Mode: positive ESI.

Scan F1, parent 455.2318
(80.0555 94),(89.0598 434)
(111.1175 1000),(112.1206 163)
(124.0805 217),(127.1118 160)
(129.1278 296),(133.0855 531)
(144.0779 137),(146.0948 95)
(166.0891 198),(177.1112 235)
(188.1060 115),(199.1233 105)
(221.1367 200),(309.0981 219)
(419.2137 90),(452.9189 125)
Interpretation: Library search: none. No confident formula. Low-mass fragments fit 129.1278 C8H17O+, 127.1118 C8H15O+, 111.1175 C8H15+, 89.0598 C4H9O2+. Possible markers: 89.0598 (polyethylene glycol unit). RT 3.7 min.

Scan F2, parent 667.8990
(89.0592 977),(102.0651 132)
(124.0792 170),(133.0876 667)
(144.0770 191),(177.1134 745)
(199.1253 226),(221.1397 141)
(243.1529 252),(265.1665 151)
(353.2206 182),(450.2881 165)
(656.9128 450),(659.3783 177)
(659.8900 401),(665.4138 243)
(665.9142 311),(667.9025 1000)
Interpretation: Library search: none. No confident formula. Low-mass fragments fit 102.0651 C3H8N3O+, 89.0592 C4H9O2+. Possible markers: 89.0592 (polyethylene glycol unit). RT 3.7 min.

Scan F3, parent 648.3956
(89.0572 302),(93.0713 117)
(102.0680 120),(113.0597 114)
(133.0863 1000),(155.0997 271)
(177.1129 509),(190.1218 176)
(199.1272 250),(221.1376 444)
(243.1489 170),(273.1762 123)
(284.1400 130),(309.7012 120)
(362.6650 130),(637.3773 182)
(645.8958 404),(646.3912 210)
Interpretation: Best ion formula, uncertain: C32H58NO12+. RT 3.7 min.

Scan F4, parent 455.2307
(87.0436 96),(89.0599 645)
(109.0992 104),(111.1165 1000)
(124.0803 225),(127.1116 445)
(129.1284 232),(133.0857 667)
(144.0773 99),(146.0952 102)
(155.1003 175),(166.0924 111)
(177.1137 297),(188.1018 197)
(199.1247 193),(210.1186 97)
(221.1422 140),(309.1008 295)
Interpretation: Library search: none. No confident formula. Low-mass fragments fit 111.1165 C8H15+, 89.0599 C4H9O2+, 87.0436 C4H7O2+. Possible markers: 89.0599 (polyethylene glycol unit). RT 3.7 min.

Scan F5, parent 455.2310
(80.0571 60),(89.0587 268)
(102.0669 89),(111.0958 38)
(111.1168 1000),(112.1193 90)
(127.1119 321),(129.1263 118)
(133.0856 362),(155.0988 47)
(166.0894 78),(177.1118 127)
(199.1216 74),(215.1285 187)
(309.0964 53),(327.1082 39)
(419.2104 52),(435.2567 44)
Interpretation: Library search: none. No confident formula. Low-mass fragments fit 127.1119 C8H15O+, 111.1168 C8H15+, 89.0587 C4H9O2+. Possible markers: 89.0587 (polyethylene glycol unit). RT 3.7 min.

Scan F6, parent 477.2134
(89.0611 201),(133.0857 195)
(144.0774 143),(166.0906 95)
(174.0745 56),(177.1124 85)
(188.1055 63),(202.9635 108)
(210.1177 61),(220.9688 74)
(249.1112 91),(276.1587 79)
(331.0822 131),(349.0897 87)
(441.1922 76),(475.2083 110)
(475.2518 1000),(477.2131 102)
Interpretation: Best ion formula, uncertain: C26H29N4O5+. A better scan would help confirm this. Much of the strong signal is not assigned to this ion. RT 3.7 min.

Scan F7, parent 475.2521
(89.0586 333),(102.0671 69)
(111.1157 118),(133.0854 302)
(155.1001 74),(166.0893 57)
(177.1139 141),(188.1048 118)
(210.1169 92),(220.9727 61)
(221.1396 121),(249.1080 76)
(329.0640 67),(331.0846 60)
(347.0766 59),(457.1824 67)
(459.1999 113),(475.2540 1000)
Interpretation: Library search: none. No confident formula. Low-mass fragments fit 111.1157 C8H15+, 89.0586 C4H9O2+. Possible markers: 89.0586 (polyethylene glycol unit). RT 3.7 min.

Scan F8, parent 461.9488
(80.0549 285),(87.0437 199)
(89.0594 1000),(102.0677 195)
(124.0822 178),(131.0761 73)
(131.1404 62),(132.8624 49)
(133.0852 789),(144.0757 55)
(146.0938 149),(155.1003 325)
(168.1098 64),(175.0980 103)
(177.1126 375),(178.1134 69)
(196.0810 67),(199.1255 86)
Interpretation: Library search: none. No confident formula. Low-mass fragments fit 144.0757 C5H10N3O2+, 89.0594 C4H9O2+, 87.0437 C4H7O2+. Possible markers: 89.0594 (polyethylene glycol unit). RT 3.7 min.

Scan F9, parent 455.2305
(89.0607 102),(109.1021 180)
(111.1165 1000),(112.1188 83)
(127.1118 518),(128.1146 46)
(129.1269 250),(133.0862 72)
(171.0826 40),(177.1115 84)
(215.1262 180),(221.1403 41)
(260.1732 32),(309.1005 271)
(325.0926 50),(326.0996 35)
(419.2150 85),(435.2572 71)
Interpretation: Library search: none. No confident formula. Low-mass fragments fit 127.1118 C8H15O+, 111.1165 C8H15+. RT 3.7 min.

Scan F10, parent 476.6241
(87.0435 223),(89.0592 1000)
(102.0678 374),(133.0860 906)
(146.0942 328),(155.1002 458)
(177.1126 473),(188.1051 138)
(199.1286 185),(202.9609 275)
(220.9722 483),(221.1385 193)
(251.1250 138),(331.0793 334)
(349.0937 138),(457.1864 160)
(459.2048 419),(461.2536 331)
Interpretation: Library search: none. No confident formula. Low-mass fragments fit 89.0592 C4H9O2+, 87.0435 C4H7O2+. Possible markers: 89.0592 (polyethylene glycol unit). RT 3.7 min.

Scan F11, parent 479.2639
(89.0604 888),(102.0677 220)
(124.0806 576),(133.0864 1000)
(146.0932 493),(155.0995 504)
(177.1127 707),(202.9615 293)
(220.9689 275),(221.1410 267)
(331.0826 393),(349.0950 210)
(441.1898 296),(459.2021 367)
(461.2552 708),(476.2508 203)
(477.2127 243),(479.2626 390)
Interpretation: Composition C26H39O8+; not identified further. A better scan would help confirm this. RT 3.8 min.

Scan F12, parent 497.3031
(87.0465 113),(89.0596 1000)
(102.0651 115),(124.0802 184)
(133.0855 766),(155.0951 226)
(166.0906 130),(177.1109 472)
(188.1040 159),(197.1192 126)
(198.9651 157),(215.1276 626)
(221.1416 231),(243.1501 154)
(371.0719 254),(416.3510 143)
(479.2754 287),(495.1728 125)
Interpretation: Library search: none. No confident formula. Low-mass fragments fit 102.0651 C3H8N3O+, 89.0596 C4H9O2+. Possible markers: 89.0596 (polyethylene glycol unit). RT 3.8 min.

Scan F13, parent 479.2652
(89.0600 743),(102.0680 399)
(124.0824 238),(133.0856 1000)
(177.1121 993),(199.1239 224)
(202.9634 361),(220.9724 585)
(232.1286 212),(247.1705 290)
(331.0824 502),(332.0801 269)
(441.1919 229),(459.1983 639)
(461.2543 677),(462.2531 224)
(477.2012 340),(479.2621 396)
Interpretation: Best ion formula, uncertain: C26H39O8+. A better scan would help confirm this. RT 3.8 min.

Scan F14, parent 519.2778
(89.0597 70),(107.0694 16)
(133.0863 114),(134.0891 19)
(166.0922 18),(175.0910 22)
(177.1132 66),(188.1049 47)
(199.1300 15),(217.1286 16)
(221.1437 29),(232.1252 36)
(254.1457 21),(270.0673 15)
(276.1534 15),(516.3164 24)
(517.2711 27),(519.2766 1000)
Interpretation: Best ion formula, uncertain: C25H43O11+. A better scan would help confirm this. RT 3.8 min.

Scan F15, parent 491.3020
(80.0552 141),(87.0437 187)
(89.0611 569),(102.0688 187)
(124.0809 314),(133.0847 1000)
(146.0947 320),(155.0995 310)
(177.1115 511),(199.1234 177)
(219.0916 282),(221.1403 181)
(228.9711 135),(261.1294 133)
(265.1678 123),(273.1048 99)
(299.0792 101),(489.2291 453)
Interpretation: Best ion formula, uncertain: C28H43O7+. Another ion of the same compound would help confirm this. RT 3.8 min.

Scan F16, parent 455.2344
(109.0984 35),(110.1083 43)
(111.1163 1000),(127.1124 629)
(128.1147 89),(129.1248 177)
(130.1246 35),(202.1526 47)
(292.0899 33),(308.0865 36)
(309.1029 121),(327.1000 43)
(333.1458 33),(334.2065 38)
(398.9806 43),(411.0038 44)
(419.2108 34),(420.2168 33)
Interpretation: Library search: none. No confident formula. Low-mass fragments fit 127.1124 C8H15O+, 111.1163 C8H15+. RT 3.8 min.

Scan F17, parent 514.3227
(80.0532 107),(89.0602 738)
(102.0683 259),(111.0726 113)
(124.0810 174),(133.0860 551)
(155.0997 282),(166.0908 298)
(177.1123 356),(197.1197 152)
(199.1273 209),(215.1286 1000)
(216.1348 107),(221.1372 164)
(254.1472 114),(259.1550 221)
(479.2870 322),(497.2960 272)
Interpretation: Likely formula C23H44O11 ([M+NH4]+, ion C23H48NO11+). RT 3.8 min.
Peaks:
497.2960 = C23H45O11+
479.2870 = C23H43O10+
259.1550 = C13H23O5+
221.1372 = C10H21O5+
215.1286 = C11H19O4+
197.1197 = C14H15N+•
89.0602 = C4H9O2+
Candidates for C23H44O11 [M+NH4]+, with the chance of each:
O=C(O)CCCCCCCC(=O)OCCOCCOCCOCCOCCOCCOCCO (in silico) (18%)
other (82%)

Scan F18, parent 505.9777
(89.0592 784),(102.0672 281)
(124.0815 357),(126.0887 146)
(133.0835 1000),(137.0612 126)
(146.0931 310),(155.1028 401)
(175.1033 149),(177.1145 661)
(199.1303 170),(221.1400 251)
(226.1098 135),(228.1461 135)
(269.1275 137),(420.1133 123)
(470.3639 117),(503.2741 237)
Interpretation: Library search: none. No confident formula. Low-mass fragments fit 89.0592 C4H9O2+. Possible markers: 89.0592 (polyethylene glycol unit). RT 3.8 min.

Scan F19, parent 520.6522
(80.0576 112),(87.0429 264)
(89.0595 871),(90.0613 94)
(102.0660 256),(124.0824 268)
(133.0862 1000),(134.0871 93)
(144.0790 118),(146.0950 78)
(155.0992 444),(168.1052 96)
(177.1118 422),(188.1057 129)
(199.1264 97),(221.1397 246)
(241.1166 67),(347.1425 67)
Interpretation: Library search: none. No confident formula. Low-mass fragments fit 89.0595 C4H9O2+. Possible markers: 89.0595 (polyethylene glycol unit). RT 3.8 min.

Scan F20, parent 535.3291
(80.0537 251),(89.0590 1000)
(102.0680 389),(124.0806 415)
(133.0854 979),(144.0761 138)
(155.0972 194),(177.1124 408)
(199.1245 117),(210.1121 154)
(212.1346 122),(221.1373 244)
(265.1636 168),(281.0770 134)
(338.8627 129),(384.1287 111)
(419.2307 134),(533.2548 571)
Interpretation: Best ion formula, uncertain: C30H47O8+. A better scan would help confirm this. RT 3.9 min.
Peaks:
265.1636 = C12H25O6+

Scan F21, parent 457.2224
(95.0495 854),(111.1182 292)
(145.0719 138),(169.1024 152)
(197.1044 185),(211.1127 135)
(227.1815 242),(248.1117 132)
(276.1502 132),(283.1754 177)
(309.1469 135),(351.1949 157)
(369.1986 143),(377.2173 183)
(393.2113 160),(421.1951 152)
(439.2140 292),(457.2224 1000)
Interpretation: Best ion formula, uncertain: C26H33O7+. A better scan would help confirm this. RT 3.9 min.

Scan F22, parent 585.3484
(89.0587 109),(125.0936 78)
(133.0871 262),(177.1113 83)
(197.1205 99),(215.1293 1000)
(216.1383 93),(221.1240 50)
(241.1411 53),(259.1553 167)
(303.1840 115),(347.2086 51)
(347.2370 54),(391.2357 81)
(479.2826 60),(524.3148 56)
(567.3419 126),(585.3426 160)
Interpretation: Best ion formula, uncertain: C27H53O13+. A better scan would help confirm this. RT 3.9 min.

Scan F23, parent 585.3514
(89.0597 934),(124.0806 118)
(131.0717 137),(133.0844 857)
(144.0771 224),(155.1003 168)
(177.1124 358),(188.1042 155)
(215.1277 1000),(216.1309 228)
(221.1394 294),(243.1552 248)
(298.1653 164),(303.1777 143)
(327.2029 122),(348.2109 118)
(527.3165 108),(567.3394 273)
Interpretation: Best ion formula, uncertain: C27H53O13+. A better scan would help confirm this. RT 3.9 min.
Peaks:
567.3394 = C27H51O12+
303.1777 = C15H27O6+
215.1277 = C11H19O4+
89.0597 = C4H9O2+
Candidates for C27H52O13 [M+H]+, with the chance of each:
C#CCOCCOCCOCCOCCOCCOCCOCCOCCOCCOCCOCCOCCO (24%)
other (76%)

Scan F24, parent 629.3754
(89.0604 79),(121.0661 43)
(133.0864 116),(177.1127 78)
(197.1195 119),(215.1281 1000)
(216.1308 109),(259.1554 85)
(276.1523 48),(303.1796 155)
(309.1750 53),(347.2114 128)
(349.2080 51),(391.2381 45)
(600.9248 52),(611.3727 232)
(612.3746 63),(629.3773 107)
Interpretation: Likely formula C29H56O14 ([M+H]+, ion C29H57O14+). A better scan would help confirm this. RT 3.9 min.
Peaks:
629.3773 = C29H57O14+ (precursor)
303.1796 = C15H27O6+
215.1281 = C11H19O4+
89.0604 = C4H9O2+
Candidates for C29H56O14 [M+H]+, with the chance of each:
C#CCOCCOCCOCCOCCOCCOCCOCCOCCOCCOCCOCCOCCOCCO (35%)
other (65%)

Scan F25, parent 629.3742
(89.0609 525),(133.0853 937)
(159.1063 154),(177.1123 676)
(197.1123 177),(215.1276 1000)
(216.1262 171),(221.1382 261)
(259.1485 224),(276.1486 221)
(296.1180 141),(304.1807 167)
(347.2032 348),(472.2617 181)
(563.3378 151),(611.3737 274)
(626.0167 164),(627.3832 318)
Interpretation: Likely formula C29H56O14 ([M+H]+, ion C29H57O14+). RT 3.9 min.

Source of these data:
Organism: Homo sapiens
Instrument: maXis impact HD
Preparation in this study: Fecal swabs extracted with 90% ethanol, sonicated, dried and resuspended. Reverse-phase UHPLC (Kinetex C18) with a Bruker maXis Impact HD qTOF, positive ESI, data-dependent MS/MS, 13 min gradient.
Extract: 90% ethanol-water
Material: stool (fecal swab)
Method: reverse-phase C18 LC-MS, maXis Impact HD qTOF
Data set: American Gut Phase 1 - Metabolomics
Tags: human, stool, fecal, metabolome
Accession: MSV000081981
